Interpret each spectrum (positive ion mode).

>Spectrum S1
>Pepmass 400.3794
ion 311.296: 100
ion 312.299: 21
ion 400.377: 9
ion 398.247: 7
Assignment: Tentative composition C24H50NO3+. This scan alone may not settle the call. tR 7.7 min.
Peak formulas, by exact mass: 400.377 C24H50NO3+ precursor; 311.296 C20H39O2+ loss of C4H11NO
Ranked candidates for C24H50NO3 [M]+: 2-hydroxyethyl-dimethyl-(2-octadecanoyloxyethyl)azanium, CCCCCCCCCCCCCCCCCC(=O)OCC[N+](C)(C)CCO: 0.33; other: 0.67

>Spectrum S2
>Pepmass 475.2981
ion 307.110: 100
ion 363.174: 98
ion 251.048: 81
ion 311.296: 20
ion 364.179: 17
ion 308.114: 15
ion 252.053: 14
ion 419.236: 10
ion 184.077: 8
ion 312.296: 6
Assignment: C28H44O4P+; most likely C28H43O4P as [M+H]+. No structure assigned. Likely class: Organic phosphoric acids and derivatives. tR 7.7 min.
Peak formulas, by exact mass: 419.236 C24H36O4P+ loss of C4H8; 363.174 C20H28O4P+ loss of C8H16; 307.110 C16H20O4P+ loss of C12H24; 251.048 C12H12O4P+
Ranked candidates for C28H43O4P [M+H]+: bis(2,4-ditert-butylphenyl) hydrogen phosphate, CC(C)(C)c1ccc(OP(=O)(O)Oc2ccc(C(C)(C)C)cc2C(C)(C)C)c(C(C)(C)C)c1: 0.30; bis(2,6-ditert-butylphenyl) hydrogen phosphate, CC(C)(C)c1cccc(C(C)(C)C)c1OP(=O)(O)Oc1c(C(C)(C)C)cccc1C(C)(C)C: 0.07; CC(C)(C)CC(C)(C)c1ccc(OP(=O)(O)Oc2ccc(C(C)(C)CC(C)(C)C)cc2)cc1: 0.04; bis(3,5-ditert-butylphenyl) hydrogen phosphate, CC(C)(C)c1cc(OP(=O)(O)Oc2cc(C(C)(C)C)cc(C(C)(C)C)c2)cc(C(C)(C)C)c1: 0.03; other: 0.56

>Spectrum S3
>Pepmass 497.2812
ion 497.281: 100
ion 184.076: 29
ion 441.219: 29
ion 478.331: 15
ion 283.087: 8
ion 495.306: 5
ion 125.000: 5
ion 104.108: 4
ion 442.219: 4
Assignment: Neutral losses: C4H8 to 441.219. Small ions: 104.108 C5H14NO+. tR 7.8 min.

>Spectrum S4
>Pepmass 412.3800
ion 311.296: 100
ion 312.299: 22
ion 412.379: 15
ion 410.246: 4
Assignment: Tentative composition C25H50NO3+. tR 7.8 min.
Peak formulas, by exact mass: 412.379 C25H50NO3+ precursor; 311.296 C20H39O2+ loss of C5H11NO
Ranked candidates for C25H50NO3 [M]+: 2-(4-methylmorpholin-4-ium-4-yl)ethyl octadecanoate, CCCCCCCCCCCCCCCCCC(=O)OCC[N+]1(C)CCOCC1: 0.24; other: 0.76

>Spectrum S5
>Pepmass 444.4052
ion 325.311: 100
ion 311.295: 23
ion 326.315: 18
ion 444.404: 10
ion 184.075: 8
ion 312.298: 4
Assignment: Tentative composition C26H54NO4+. tR 7.8 min.
Peak formulas, by exact mass: 325.311 C21H41O2+ loss of C5H13NO2; 311.295 C20H39O2+ loss of C6H15NO2

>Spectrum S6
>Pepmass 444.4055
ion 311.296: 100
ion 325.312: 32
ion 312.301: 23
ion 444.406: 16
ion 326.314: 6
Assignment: Tentative composition C26H54NO4+. tR 7.8 min.
Peak formulas, by exact mass: 444.406 C26H54NO4+ precursor; 325.312 C21H41O2+ loss of C5H13NO2; 311.296 C20H39O2+ loss of C6H15NO2
Ranked candidates for C26H54NO4 [M]+: CCCCCCCCCCCCCCCCCC(=O)OCC[N+](C)(C)CCOCCO (in silico): 0.11; other: 0.89

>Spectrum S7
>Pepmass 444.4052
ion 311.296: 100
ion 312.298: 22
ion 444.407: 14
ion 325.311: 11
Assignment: Tentative composition C26H54NO4+. tR 7.9 min.
Peak formulas, by exact mass: 444.407 C26H54NO4+ precursor; 325.311 C21H41O2+ loss of C5H13NO2; 311.296 C20H39O2+ loss of C6H15NO2
Ranked candidates for C26H54NO4 [M]+: CCCCCCCCCCCCCCCCCC(=O)OCC[N+](C)(C)CCOCCO (in silico): 0.11; other: 0.89

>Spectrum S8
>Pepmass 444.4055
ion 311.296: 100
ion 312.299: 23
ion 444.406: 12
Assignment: Tentative composition C26H54NO4+. tR 7.9 min.
Peak formulas, by exact mass: 444.406 C26H54NO4+ precursor; 311.296 C20H39O2+ loss of C6H15NO2
Ranked candidates for C26H54NO4 [M]+: CCCCCCCCCCCCCCCCCC(=O)OCC[N+](C)(C)CCOCCO (in silico): 0.11; other: 0.89

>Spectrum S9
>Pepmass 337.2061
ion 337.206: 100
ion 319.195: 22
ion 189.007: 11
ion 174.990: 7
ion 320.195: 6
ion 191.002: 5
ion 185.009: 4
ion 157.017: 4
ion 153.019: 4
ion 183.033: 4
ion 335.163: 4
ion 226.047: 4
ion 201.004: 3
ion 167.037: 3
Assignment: Tentative composition C19H30ClN2O+. This scan alone may not settle the call. tR 8.0 min.

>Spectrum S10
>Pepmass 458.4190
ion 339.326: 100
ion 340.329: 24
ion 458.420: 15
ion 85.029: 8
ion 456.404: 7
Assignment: Small ions: 85.029 C4H5O2+. Formula candidates: C27H56NO4+ 0.17. tR 8.2 min.

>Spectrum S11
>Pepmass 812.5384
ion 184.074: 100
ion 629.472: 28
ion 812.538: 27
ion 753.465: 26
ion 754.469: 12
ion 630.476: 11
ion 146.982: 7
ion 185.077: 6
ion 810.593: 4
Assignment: Tentative composition C42H80NNaO10P+. Likely class: Glycerophospholipids. tR 8.3 min.
Peak formulas, by exact mass: 812.538 C42H80NNaO10P+ precursor; 146.982 C2H5NaO4P+

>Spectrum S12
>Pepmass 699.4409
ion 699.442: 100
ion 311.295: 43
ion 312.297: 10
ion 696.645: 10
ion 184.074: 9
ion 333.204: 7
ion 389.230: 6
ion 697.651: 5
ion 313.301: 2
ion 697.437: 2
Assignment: Not annotated. tR 8.4 min.

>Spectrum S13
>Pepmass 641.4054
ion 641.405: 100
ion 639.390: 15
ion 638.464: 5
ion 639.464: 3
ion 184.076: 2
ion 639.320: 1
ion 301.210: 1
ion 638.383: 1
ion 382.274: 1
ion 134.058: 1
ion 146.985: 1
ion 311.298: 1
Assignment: Tentative composition C36H58NaO8+. This scan alone may not settle the call. tR 8.4 min.

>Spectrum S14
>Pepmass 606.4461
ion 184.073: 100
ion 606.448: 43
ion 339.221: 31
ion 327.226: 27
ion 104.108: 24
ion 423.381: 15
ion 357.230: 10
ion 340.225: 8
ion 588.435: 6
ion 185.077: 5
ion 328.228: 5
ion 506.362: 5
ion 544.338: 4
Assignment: Likely the lipid LPC 24:1 (C32H64NO7P, [M+H]+). tR 8.5 min.
Peak formulas, by exact mass: 606.448 C32H65NO7P+ precursor; 506.362 C26H53NO6P+ loss of C6H12O; 184.073 C9H12O4+•; 104.108 C5H14NO+

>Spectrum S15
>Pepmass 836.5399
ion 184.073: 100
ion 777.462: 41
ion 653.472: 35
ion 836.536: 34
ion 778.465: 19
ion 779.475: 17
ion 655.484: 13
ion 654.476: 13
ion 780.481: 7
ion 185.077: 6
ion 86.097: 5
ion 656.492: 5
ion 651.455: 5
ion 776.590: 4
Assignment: Tentative composition C46H79NO10P+. This scan alone may not settle the call. tR 8.6 min.
Peak formulas, by exact mass: 779.475 C42H70NO10P+•; 653.472 C41H66O4P+ loss of C5H13NO6; 184.073 C9H12O4+•; 86.097 C5H12N+

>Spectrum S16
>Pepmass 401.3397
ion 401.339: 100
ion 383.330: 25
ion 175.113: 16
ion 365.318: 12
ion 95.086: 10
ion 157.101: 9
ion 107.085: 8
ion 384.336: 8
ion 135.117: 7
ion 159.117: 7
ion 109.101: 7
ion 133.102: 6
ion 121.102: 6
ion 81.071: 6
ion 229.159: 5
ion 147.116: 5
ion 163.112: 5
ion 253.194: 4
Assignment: Neutral losses: H2O to 383.330. Small ions: 135.117 C10H15+, 133.102 C10H13+, 121.102 C9H13+, 109.101 C8H13+, 95.086 C7H11+, 81.071 C6H9+. Formula candidates: C22H45N2O4+ 0.21. tR 8.8 min.

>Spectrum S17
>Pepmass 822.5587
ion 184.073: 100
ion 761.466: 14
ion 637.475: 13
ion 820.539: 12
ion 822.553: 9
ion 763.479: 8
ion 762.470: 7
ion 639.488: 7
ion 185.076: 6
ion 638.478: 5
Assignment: Tentative composition C44H80NNaO9P+. The selected precursor is its M+2 isotope peak. tR 9.1 min.

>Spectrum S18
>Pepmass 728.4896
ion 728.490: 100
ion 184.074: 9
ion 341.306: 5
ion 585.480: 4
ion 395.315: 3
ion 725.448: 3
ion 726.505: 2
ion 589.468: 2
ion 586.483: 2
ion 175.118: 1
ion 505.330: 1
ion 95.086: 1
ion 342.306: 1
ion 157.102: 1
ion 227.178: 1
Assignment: Tentative composition C39H71NO9P+. This scan alone may not settle the call. tR 9.2 min.
Peak formulas, by exact mass: 728.490 C39H71NO9P+ precursor; 505.330 C26H50O7P+; 341.306 C21H41O3+; 184.074 C5H15NO4P+; 157.102 C12H13+; 95.086 C7H11+

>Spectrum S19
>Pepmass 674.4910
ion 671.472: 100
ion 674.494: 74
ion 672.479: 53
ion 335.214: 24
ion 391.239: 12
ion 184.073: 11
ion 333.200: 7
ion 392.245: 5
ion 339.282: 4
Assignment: Formula candidates: C40H69NO5P+ 0.16. tR 9.6 min.

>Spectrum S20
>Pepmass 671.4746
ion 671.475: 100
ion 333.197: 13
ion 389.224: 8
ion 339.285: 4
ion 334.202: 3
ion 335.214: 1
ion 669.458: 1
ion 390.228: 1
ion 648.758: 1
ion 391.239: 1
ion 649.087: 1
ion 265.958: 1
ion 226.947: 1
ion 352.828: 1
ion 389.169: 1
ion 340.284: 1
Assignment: Formula candidates: C34H69N2NaO7P+ 0.21. tR 10.0 min.

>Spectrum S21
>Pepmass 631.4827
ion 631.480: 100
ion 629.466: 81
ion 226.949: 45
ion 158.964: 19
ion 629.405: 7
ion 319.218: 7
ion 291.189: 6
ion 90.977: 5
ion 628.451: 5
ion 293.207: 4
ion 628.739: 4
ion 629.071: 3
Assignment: Tentative composition C37H66NaO6+. The selected precursor is its M+2 isotope peak. tR 10.2 min.

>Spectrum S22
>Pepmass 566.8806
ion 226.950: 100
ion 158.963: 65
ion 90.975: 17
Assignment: Likely inorganic or metal-containing ion. tR 10.7 min.

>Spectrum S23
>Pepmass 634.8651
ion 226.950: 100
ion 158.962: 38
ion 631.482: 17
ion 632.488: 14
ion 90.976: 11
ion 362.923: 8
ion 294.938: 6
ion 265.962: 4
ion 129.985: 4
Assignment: Likely inorganic or metal-containing ion. tR 10.7 min.

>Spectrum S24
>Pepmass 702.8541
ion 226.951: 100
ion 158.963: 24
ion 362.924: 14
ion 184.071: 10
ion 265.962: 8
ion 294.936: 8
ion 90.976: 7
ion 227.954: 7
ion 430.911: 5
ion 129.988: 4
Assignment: Probably not a sample metabolite as such: salt cluster ion, C7H14O21P2Na9+. tR 10.9 min.

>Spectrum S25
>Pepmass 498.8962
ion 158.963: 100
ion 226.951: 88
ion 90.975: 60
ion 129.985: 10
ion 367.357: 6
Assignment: Likely inorganic or metal-containing ion. tR 10.9 min.

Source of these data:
Organism: Mus musculus
Mass spectrometer: impact
Preparation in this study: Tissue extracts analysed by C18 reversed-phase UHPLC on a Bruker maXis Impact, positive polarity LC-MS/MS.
Method: C18 RP-UHPLC positive maXis Impact
Treatment: GBS colonization
Material: uterus
